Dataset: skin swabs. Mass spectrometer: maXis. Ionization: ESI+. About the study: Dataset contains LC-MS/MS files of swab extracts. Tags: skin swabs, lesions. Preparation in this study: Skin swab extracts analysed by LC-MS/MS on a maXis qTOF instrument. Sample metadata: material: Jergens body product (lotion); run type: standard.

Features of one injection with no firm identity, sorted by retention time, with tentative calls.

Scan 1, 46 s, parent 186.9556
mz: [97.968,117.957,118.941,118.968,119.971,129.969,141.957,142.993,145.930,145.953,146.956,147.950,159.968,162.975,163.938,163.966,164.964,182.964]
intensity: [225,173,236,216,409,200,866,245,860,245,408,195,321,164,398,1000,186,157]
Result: Reads as inorganic or metal-containing ion. This scan alone may not settle the call. (p = 0.78)

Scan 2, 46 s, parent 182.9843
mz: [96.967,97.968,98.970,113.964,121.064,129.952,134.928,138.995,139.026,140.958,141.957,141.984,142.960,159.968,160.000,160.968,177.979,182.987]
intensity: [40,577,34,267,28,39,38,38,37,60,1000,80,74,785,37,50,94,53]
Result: Reads as inorganic or metal-containing ion. (p = 0.80)

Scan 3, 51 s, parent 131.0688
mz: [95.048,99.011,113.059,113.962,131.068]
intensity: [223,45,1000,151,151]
annotation: ["C6H7O+",null,"C6H9O2+",null,null]
Result: Ion C6H11O3+, likely [M+H]+ of C6H10O3; structure open. (p = 0.81)

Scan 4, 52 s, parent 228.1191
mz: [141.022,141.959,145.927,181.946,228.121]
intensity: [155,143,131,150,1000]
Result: Tentative composition C9H19NNaO4+. Another ion of the same compound would help confirm this.

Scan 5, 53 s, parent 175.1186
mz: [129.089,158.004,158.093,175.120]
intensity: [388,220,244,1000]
annotation: [null,null,"C6H12N3O2+","precursor"]
Result: [M+H]+ of C6H14N4O2; best candidate, uncertain: Arginine, NC(N)=NCCCC(N)C(=O)O. This scan alone may not settle the call. (p = 0.61).
Chance of each structure for C6H14N4O2 [M+H]+: Arginine, NC(N)=NCCCC(N)C(=O)O: 61%; none of these: 39%

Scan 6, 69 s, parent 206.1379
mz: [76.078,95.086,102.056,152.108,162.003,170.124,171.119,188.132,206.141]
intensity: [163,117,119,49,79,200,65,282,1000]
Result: Neutral losses: 3 H2O to 152.108. Low-mass fragments fit 102.056 C4H8NO2+. Formula: undetermined. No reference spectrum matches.

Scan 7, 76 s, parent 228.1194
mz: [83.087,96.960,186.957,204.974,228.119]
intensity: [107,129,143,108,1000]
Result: Composition C9H19NNaO4+; not identified further. Another ion of the same compound would help confirm this.

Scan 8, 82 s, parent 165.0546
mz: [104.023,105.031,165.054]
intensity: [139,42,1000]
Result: Tentative composition C9H9O3+. This scan alone may not settle the call.

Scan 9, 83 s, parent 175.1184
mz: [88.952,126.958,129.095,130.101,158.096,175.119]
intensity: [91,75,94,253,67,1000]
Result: Tentative composition C6H15N4O2+.

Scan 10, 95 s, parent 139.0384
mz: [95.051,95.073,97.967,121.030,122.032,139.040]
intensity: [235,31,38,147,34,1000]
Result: Composition C7H7O3+; not identified further. This scan alone may not settle the call.

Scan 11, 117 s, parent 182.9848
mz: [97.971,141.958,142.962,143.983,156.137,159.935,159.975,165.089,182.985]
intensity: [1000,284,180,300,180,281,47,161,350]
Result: Reads as inorganic or metal-containing ion. This scan alone may not settle the call. (p = 0.77)

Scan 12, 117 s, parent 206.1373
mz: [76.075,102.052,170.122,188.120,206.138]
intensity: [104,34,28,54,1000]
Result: [M+H]+ of C9H19NO4; best candidate, uncertain: Dexpanthenol, CC(C)(CO)C(O)C(=O)NCCCO.

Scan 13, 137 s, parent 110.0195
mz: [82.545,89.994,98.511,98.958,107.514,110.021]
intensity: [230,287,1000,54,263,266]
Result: Reads as magnesium adduct ion (MgC2H4N3O+). This scan alone may not settle the call. (p = 0.84)

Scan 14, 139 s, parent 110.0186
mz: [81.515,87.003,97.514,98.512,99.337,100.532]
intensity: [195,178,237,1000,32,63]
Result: Reads as magnesium adduct ion (MgC2H4N3O+). This scan alone may not settle the call. (p = 0.90)

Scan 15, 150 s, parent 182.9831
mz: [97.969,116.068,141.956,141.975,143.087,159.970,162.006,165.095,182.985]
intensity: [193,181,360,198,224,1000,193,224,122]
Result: Reads as inorganic or metal-containing ion. This scan alone may not settle the call. (p = 0.72)

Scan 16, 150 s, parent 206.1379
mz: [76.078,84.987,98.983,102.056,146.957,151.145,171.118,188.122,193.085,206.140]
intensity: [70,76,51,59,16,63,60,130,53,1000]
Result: Tentative composition C9H20NO4+.

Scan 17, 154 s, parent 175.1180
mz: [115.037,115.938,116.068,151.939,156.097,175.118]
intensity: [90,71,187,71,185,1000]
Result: Tentatively Arginine, NC(N)=NCCCC(N)C(=O)O or a related isomer (C6H14N4O2, [M+H]+).

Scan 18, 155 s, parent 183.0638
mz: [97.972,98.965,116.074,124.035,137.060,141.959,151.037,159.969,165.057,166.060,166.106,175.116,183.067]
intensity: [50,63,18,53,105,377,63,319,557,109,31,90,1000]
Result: Tentative composition C9H11O4+. This scan alone may not settle the call.

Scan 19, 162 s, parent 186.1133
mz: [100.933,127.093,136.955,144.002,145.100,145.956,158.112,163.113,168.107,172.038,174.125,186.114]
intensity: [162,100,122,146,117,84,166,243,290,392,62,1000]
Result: Tentative composition C9H16NO3+. This scan alone may not settle the call. Much of the strong signal is not assigned to this ion.

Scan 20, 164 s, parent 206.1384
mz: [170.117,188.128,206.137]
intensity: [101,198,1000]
annotation: ["C9H16NO2+","C9H18NO3+","precursor"]
Result: Ion C9H20NO4+, likely [M+H]+ of C9H19NO4; structure open. (p = 0.77).
Chance of each structure for C9H19NO4 [M+H]+: Dexpanthenol, CC(C)(CO)C(O)C(=O)NCCCO: 8%; 2-(hydroxymethyl)-6-propylpiperidine-3,4,5-triol, CCCC1NC(CO)C(O)C(O)C1O: 8%; CCCC(O)C1NC(CO)C(O)C1O: 8%; 2-propylazepane-3,4,5,6-tetrol, CCCC1NCC(O)C(O)C(O)C1O: 7%; none of these: 69%

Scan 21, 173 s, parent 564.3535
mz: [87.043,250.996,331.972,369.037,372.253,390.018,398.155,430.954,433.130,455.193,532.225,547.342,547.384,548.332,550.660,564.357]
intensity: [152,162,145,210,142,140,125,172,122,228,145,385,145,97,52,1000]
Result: Tentative composition C24H54NO13+. This scan alone may not settle the call. Much of the strong signal is not assigned to this ion.

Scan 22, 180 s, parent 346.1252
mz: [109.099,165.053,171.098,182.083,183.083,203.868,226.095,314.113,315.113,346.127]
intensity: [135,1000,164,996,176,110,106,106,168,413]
annotation: [null,"C9H9O3+",null,"C9H12NO3+",null,null,null,null,null,"precursor"]
Result: Tentative composition C18H20NO6+. This scan alone may not settle the call. (p = 0.77)

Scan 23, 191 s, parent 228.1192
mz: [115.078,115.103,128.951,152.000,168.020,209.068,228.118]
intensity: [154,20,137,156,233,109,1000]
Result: Composition C9H19NNaO4+; not identified further. Another ion of the same compound would help confirm this.

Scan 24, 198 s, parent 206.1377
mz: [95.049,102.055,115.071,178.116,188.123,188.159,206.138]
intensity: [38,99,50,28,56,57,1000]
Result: [M+H]+ of C9H19NO4; best candidate, uncertain: Dexpanthenol, CC(C)(CO)C(O)C(=O)NCCCO.

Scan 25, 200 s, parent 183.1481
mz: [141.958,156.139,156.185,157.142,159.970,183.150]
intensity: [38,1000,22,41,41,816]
annotation: [null,"C9H18NO+",null,null,null,"precursor"]
Result: Ion C10H19N2O+, likely [M+H]+ of C10H18N2O; structure open. This scan alone may not settle the call. (p = 0.90)
